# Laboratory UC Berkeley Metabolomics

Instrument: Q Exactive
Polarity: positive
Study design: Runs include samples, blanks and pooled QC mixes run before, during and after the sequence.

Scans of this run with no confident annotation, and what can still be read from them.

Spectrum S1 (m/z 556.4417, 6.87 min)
372.2320 (14), 371.2273 (117, C16H35O9+), 327.2018 (20), 283.1753 (22), 226.9517 (30), 216.9231 (28), 178.1158 (14), 177.1123 (127, C8H17O4+), 158.9640 (40), 134.0897 (32), 133.0862 (581, C6H13O3+), 131.0704 (14), 107.0704 (18), 90.9765 (43), 90.0630 (47), 89.0597 (999, C4H9O2+), 87.0441 (32), 80.9513 (11), 80.9480 (38), 73.0650 (17), 64.9778 (19)
Call: [M+NH4]+ of C28H58O9; probably Octaethylene glycol monododecyl ether, CCCCCCCCCCCCOCCOCCOCCOCCOCCOCCOCCOCCO or a near isomer. Likely class: Organooxygen compounds. (p = 0.73).
Candidates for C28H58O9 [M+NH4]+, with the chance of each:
- Octaethylene glycol monododecyl ether, CCCCCCCCCCCCOCCOCCOCCOCCOCCOCCOCCOCCO (0.73)
- other (0.27)

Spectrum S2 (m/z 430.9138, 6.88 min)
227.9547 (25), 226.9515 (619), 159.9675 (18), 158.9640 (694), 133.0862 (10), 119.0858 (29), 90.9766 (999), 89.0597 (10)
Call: Reads as salt cluster ion (C6H6O12Na7+). (p = 0.84)

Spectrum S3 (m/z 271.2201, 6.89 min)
271.2204 (87, C15H31N2S+ (precursor)), 231.1232 (87), 230.1400 (166), 184.8887 (150), 172.1156 (140, C9H18NS+ (C6H13N lost)), 170.0845 (68), 163.1942 (67), 148.0872 (90), 135.0031 (238), 131.1629 (136), 130.1594 (999, C8H20N+), 124.0873 (82), 119.0858 (71, C9H11+), 108.0658 (64), 99.9975 (61), 90.9766 (171), 83.0857 (89, C6H11+), 83.0609 (61, C4H7N2+), 77.8735 (67), 69.0754 (67), 59.9906 (113, CH2NS+), 57.0703 (119, C4H9+)
Call: Ion C15H31N2S+, likely [M+H]+ of C15H30N2S; structure open. Likely class: Thioureas. (p = 0.84).
Candidates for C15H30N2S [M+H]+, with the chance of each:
- 3-cyclohexyl-1,1-bis(2-methylpropyl)thiourea, CC(C)CN(CC(C)C)C(=S)NC1CCCCC1 (0.30)
- 1-butan-2-yl-1-butyl-3-cyclohexylthiourea, CCCCN(C(=S)NC1CCCCC1)C(C)CC (0.04)
- 1,1-dibutyl-3-cyclohexylthiourea, CCCCN(CCCC)C(=S)NC1CCCCC1 (0.04)
- 1-cyclohexyl-3-octylthiourea, CCCCCCCCNC(=S)NC1CCCCC1 (0.04)
- 1,1-di(butan-2-yl)-3-cyclohexylthiourea, CCC(C)N(C(=S)NC1CCCCC1)C(C)CC (0.03)
- other (0.55)

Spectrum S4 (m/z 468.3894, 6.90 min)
284.1783 (54), 283.1751 (447, C12H27O7+), 239.1487 (30), 195.1233 (33), 177.1124 (128), 151.0968 (18), 134.0894 (30), 133.0862 (551), 128.9538 (27), 107.0704 (14), 90.0631 (26), 89.0597 (999), 87.0441 (17), 71.0859 (16)
Call: Ion C24H54NO7+, likely [M+NH4]+ of C24H50O7; structure open. Likely class: Organooxygen compounds. (p = 0.84).
Candidates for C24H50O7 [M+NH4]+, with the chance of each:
- Hexaethylene glycol monododecyl ether, CCCCCCCCCCCCOCCOCCOCCOCCOCCOCCO (0.38)
- CCCCCCCCCCC(C)OCCOCCOCCOCCOCCOCCO (in silico) (0.05)
- other (0.57)

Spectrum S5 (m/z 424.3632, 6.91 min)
240.1522 (92), 239.1488 (620, C10H23O6+), 220.9348 (10), 195.1229 (36), 177.1122 (91), 151.0967 (51, C6H15O4+), 134.0896 (49), 133.0862 (692), 107.0703 (15), 91.8888 (13), 90.9766 (18), 90.0631 (35), 89.0597 (999), 87.0441 (13), 85.1012 (10), 71.0858 (17), 57.0703 (15)
Call: [M+NH4]+ of C22H46O6; probably Laureth-5, CCCCCCCCCCCCOCCOCCOCCOCCOCCO or a near isomer. Likely class: Organooxygen compounds. (p = 0.78).
Candidates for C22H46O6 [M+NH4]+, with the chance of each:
- Laureth-5, CCCCCCCCCCCCOCCOCCOCCOCCOCCO (0.49)
- CCCCCCCCCCC(C)OCCOCCOCCOCCOCCO (0.17)
- CCCCCCCCCC(CC)OCCOCCOCCOCCOCCO (0.09)
- CCCCCCCC(CCCC)OCCOCCOCCOCCOCCO (0.04)
- other (0.21)

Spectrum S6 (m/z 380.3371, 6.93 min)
196.1265 (103), 195.1231 (999, C8H19O5+), 177.1124 (60), 158.9637 (11), 151.0965 (77, C6H15O4+), 134.0894 (27), 133.0862 (420), 107.0703 (52, C4H11O3+), 90.9765 (23), 90.0629 (36), 89.0597 (760), 85.1012 (12), 57.0703 (20)
Call: [M+NH4]+ of C20H42O5; a weak lead is 3,6,9,12-Tetraoxatetracosan-1-ol, CCCCCCCCCCCCOCCOCCOCCOCCO or something close to it. Likely class: Organooxygen compounds. (p = 0.69).
Candidates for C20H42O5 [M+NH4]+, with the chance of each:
- 3,6,9,12-Tetraoxatetracosan-1-ol, CCCCCCCCCCCCOCCOCCOCCOCCO (0.69)
- 2-[2-[2-(2-dodecan-2-yloxyethoxy)ethoxy]ethoxy]ethanol, CCCCCCCCCCC(C)OCCOCCOCCOCCO (0.09)
- 2-[2-[2-(2-dodecan-3-yloxyethoxy)ethoxy]ethoxy]ethanol, CCCCCCCCCC(CC)OCCOCCOCCOCCO (0.06)
- other (0.16)

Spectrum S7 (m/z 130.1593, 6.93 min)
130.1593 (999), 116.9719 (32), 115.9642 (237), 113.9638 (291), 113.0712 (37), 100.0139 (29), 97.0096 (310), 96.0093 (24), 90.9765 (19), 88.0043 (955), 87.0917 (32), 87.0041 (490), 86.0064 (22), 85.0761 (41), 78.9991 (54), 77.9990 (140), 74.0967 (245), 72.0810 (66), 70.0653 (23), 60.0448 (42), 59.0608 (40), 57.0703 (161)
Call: Ion formula probably C8H20N+. Possibly formed in the source. Some main peaks are unassigned, so the spectrum may be mixed.

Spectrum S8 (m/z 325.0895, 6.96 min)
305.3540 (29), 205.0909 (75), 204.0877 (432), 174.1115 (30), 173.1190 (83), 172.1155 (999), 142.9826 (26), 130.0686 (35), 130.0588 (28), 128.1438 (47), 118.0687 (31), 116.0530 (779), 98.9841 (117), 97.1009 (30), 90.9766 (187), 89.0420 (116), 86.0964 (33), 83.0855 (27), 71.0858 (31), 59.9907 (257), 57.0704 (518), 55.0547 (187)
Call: Tentative formulas, best first: C11H21N2O5S2+ 0.09. Small ions: 57.0704 C4H9+, 55.0547 C4H7+.

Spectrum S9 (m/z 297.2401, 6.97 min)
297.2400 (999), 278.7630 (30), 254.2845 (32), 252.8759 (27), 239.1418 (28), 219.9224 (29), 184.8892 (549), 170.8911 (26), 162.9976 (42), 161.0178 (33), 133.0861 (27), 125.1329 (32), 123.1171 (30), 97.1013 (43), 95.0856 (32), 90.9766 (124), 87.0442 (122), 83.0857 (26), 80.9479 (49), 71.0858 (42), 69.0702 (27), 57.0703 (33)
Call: Composition C16H34NaO3+; not identified further. Another ion of the same compound would help confirm this.

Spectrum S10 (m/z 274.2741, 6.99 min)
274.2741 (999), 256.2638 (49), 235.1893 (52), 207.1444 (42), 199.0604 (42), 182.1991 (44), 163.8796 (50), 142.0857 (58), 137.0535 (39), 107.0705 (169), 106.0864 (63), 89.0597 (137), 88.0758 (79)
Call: Composition C16H36NO2+; not identified further.

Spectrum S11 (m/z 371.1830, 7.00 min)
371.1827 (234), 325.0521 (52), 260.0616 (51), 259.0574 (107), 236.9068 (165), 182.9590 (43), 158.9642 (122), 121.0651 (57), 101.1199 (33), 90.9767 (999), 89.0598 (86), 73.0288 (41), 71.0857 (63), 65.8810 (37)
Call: Composition C20H28NaO5+; not identified further. Another ion of the same compound would help confirm this. Some main peaks are unassigned, so the spectrum may be mixed.

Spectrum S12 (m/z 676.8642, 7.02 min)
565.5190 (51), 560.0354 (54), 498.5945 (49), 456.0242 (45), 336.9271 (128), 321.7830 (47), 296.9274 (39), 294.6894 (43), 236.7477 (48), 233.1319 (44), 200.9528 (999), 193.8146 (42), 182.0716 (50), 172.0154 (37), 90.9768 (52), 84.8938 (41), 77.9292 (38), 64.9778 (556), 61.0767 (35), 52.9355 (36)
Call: Likely inorganic or metal-containing ion. (p = 0.80)

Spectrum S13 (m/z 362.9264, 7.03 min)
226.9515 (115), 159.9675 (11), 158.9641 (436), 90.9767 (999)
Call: Reads as salt cluster ion (C5H5O10Na6+). (p = 0.94)

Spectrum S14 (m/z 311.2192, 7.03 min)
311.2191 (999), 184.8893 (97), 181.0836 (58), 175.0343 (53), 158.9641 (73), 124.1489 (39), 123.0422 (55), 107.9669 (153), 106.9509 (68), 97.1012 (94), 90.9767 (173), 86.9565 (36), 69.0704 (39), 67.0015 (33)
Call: Composition C16H32NaO4+; not identified further. Another ion of the same compound would help confirm this.

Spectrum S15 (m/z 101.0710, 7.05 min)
101.0710 (64, C4H9N2O+ (precursor)), 74.0967 (15), 61.0401 (12), 60.0448 (236, C2H6NO+ (C2H3N lost)), 59.0609 (999, C2H7N2+ (C2H2O lost)), 58.0656 (11), 56.0500 (13)
Call: Ion C4H9N2O+, likely [M+H]+ of C4H8N2O; structure open. Likely class: Carboxylic acids and derivatives. (p = 0.82).
Candidates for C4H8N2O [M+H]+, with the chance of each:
- N-(1-aminoethylidene)acetamide, CC(=O)N=C(C)N (0.20)
- N-(methyliminomethyl)acetamide, CN=CNC(C)=O (0.05)
- other (0.75)

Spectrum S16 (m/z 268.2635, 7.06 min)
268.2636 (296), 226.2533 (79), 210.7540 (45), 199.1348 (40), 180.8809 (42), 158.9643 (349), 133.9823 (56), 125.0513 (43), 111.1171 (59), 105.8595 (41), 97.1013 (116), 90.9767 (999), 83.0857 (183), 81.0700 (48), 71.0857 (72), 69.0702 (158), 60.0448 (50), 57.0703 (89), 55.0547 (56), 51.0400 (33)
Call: Ion formula probably C17H34NO+. A better scan would help confirm this. Some main peaks are unassigned, so the spectrum may be mixed.

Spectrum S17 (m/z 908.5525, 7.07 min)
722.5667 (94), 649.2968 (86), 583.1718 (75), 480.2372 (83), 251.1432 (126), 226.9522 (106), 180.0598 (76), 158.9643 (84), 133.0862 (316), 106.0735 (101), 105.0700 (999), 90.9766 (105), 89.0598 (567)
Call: Small ions: 133.0862 C6H13O3+, 105.0700 C8H9+, 89.0598 C4H9O2+. Often a marker: 133.0862 (polyethylene glycol unit), 89.0598 (polyethylene glycol unit); isomers are possible.

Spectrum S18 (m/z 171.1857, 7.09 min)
171.1861 (58, C10H23N2+ (precursor)), 154.1342 (22), 130.0617 (23), 128.1437 (98, C8H18N+ (C2H5N lost)), 116.0532 (59), 113.1075 (38), 111.0918 (35), 109.1015 (62), 101.1155 (91), 101.0711 (20), 100.1121 (999, C6H14N+ (C4H9N lost)), 89.0709 (94), 86.0966 (55, C5H12N+ (C5H11N lost)), 84.0480 (17), 83.0859 (23), 72.0812 (72, C4H10N+ (C6H13N lost)), 72.0448 (56), 67.0546 (28), 59.9908 (40), 59.0609 (17), 57.0704 (185, C4H9+), 55.0548 (22)
Call: Ion C10H23N2+, likely [M+H]+ of C10H22N2; structure open. (p = 0.89)

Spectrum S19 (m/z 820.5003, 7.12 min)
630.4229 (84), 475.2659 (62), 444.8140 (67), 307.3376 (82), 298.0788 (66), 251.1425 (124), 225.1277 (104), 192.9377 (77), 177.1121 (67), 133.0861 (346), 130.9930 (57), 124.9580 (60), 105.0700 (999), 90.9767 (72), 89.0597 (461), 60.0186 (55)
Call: Small ions: 133.0861 C6H13O3+, 105.0700 C8H9+, 89.0597 C4H9O2+. Often a marker: 133.0861 (polyethylene glycol unit), 89.0597 (polyethylene glycol unit); isomers are possible.

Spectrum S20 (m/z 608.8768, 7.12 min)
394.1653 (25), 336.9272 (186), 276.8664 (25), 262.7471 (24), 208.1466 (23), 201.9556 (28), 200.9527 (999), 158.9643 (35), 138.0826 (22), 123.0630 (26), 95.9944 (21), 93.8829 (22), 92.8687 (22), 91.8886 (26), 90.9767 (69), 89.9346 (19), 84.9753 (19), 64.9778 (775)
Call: Likely inorganic or metal-containing ion. (p = 0.80)

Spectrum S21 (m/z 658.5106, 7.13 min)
547.5849 (77), 518.2117 (73), 468.5120 (83), 466.0330 (85), 453.5171 (78), 429.9775 (77), 308.1073 (68), 304.9635 (75), 260.0948 (62), 177.1127 (154, C8H17O4+), 133.0862 (582, C6H13O3+), 102.9388 (73), 89.0598 (999, C4H9O2+), 87.0442 (103, C4H7O2+), 74.0422 (62)
Call: Ion C33H72NO11+, likely [M+NH4]+ of C33H68O11; structure open. Likely class: Organooxygen compounds. (p = 0.75).
Candidates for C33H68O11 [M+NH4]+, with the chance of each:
- C13-Alcohol-10-ethoxylate, CCCCCCCCCCCCCOCCOCCOCCOCCOCCOCCOCCOCCOCCOCCO (0.22)
- CCCCCCCCCCCC(C)OCCOCCOCCOCCOCCOCCOCCOCCOCCOCCO (0.20)
- CC(C)CCCCCCCCCCOCCOCCOCCOCCOCCOCCOCCOCCOCCOCCO (0.05)
- other (0.53)

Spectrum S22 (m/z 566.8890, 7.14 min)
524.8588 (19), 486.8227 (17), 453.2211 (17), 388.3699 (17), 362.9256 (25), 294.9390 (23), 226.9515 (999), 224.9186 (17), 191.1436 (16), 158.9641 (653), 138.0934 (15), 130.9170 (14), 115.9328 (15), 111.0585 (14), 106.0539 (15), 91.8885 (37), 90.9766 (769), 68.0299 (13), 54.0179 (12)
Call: Likely inorganic or metal-containing ion. (p = 0.80)
